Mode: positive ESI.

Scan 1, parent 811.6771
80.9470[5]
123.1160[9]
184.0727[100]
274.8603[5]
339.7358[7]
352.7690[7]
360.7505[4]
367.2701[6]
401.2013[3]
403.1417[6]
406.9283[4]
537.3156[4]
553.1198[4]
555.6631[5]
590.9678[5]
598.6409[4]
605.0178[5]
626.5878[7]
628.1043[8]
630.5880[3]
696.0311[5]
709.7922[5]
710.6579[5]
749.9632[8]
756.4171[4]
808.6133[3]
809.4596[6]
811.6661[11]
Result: C47H92N2O6P+; most likely C47H91N2O6P as [M+H]+. No structure assigned. This scan alone may not settle the call. (p = 0.85). Elutes at 4.9 min.
Peak formulas, by exact mass: 811.6661: C47H92N2O6P+ precursor; 626.5878: C42H76NO2+; 184.0727: C5H15NO4P+; 123.1160: C9H15+

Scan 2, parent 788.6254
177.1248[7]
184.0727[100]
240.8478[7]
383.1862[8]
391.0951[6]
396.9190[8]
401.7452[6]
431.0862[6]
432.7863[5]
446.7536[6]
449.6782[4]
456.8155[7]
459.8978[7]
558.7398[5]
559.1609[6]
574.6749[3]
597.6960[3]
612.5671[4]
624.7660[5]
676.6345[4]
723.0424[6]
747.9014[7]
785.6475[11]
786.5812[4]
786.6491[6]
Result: Probably PC 36:1, C44H86NO8P, as [M+H]+. This scan alone may not settle the call. (p = 0.71). Elutes at 4.9 min.
Peak formulas, by exact mass: 184.0727: C5H15NO4P+

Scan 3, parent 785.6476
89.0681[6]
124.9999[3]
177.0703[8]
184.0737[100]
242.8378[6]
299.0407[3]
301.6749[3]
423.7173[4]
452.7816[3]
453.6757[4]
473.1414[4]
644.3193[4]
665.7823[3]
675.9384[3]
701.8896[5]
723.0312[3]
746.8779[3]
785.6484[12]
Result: C45H90N2O6P+; most likely C45H89N2O6P as [M+H]+. No structure assigned. (p = 0.85). Elutes at 4.9 min.
Peak formulas, by exact mass: 785.6484: C45H90N2O6P+ precursor; 177.0703: C14H9+

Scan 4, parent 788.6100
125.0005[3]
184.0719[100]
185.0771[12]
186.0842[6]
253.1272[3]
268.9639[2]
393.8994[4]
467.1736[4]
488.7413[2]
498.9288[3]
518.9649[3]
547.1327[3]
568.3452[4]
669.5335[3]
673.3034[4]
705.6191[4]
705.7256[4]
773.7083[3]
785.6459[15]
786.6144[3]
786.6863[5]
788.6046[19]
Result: Probably PC 36:1, C44H86NO8P, as [M+H]+. (p = 0.75). Elutes at 5.0 min.
Peak formulas, by exact mass: 184.0719: C5H15NO4P+

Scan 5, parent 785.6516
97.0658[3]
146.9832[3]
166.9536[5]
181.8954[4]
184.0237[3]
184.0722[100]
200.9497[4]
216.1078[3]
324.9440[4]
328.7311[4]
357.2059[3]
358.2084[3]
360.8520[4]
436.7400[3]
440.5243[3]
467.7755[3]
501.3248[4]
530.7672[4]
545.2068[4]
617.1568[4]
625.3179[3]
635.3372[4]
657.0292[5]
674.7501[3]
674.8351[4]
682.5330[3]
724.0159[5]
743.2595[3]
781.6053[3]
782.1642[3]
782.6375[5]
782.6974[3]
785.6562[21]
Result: Probably SM 40:2;O2, C45H89N2O6P, as [M+H]+. (p = 0.75). Elutes at 5.0 min.
Peak formulas, by exact mass: 785.6562: C45H90N2O6P+ precursor; 184.0722: C5H15NO4P+

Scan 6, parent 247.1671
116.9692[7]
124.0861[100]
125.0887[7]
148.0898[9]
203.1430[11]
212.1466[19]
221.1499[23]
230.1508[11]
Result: Best ion formula, uncertain: C12H19N6+. (p = 0.84). Elutes at 5.1 min.
Peak formulas, by exact mass: 221.1499: C10H17N6+ (C2H2 lost); 124.0861: C6H10N3+

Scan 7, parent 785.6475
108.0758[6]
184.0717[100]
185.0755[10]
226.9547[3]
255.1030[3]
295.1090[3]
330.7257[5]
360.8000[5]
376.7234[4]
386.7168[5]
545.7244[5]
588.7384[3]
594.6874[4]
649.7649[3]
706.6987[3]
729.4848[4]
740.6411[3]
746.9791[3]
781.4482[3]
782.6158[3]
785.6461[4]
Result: Probably SM 40:2;O2, C45H89N2O6P, as [M+H]+. (p = 0.85). Elutes at 5.1 min.
Peak formulas, by exact mass: 785.6461: C45H90N2O6P+ precursor; 184.0717: C5H15NO4P+

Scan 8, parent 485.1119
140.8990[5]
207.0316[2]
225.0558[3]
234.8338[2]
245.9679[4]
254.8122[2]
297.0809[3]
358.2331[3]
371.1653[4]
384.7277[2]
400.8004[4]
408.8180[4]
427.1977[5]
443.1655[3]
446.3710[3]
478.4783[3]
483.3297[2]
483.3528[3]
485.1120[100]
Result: Best ion formula, uncertain: C23H21F3N2NaO3S+. Another ion of the same compound would help confirm this. Elutes at 5.1 min.

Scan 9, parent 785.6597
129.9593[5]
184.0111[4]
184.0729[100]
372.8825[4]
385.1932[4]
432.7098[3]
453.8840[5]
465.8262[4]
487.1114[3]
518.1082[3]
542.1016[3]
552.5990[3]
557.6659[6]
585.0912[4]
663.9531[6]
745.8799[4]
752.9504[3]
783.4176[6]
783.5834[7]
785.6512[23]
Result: Probably SM 40:2;O2, C45H89N2O6P, as [M+H]+. (p = 0.79). Elutes at 5.1 min.
Peak formulas, by exact mass: 785.6512: C45H90N2O6P+ precursor; 184.0729: C5H15NO4P+

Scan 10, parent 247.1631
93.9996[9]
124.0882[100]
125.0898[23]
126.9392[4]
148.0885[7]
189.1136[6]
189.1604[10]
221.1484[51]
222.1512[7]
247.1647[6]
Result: Best ion formula, uncertain: C12H19N6+. (p = 0.85). Elutes at 5.1 min.
Peak formulas, by exact mass: 247.1647: C12H19N6+ precursor; 221.1484: C10H17N6+ (C2H2 lost); 189.1136: C10H13N4+ (C2H6N2 lost); 148.0885: C8H10N3+ (C4H9N3 lost); 124.0882: C6H10N3+

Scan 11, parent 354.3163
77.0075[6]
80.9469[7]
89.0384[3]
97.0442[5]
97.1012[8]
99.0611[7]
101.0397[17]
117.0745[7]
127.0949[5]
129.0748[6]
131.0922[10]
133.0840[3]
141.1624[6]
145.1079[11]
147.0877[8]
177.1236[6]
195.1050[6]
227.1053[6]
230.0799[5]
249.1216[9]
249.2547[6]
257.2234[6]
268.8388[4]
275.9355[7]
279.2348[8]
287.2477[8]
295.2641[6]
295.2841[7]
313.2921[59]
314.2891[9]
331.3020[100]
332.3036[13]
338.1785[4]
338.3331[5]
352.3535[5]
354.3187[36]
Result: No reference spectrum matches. Formula: undetermined. Small ions: 141.1624 C10H21+, 97.1012 C7H13+. Elutes at 5.1 min.

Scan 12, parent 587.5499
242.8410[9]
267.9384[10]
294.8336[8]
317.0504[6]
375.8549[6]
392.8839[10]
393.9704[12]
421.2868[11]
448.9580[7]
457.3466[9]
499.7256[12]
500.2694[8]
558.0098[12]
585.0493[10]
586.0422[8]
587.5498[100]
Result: Best ion formula, uncertain: C36H72N2NaO2+. Another ion of the same compound would help confirm this. Elutes at 5.1 min.

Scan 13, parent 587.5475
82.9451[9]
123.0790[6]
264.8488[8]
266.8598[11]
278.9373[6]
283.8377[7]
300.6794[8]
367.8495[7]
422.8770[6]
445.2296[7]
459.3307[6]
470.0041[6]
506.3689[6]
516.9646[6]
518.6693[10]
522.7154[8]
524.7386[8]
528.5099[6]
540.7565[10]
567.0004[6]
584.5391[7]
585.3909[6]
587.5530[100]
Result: Best ion formula, uncertain: C36H72N2NaO2+. Another ion of the same compound would help confirm this. Elutes at 5.2 min.

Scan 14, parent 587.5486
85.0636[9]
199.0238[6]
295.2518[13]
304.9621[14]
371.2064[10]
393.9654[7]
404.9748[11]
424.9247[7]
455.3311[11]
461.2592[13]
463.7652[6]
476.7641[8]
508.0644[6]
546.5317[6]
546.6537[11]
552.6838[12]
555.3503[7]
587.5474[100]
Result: The ion is C36H72N2NaO2+. Another ion of the same compound would help confirm this. Elutes at 5.2 min.

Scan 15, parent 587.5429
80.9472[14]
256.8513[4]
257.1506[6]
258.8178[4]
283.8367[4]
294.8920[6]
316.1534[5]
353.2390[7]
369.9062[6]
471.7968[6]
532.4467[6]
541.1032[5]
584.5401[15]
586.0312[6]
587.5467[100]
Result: Best ion formula, uncertain: C36H72N2NaO2+. Another ion of the same compound would help confirm this. Elutes at 5.2 min.

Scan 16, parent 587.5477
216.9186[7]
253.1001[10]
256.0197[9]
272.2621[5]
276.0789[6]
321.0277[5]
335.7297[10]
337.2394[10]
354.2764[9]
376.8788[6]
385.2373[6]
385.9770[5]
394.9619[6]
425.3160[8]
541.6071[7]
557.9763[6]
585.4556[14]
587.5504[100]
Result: The ion is C36H72N2NaO2+. Another ion of the same compound would help confirm this. Elutes at 5.2 min.

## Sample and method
Organism or sample type: Homo sapiens
Instrument: maXis
Preparation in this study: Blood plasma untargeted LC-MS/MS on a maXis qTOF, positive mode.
Method: LC-MS/MS positive mode maXis
Clinical group: before antibiotics
Time: 120 min after dosing
Material: blood plasma
Treatment: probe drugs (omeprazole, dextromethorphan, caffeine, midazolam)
Title: INN - Drug Metabolism Blood
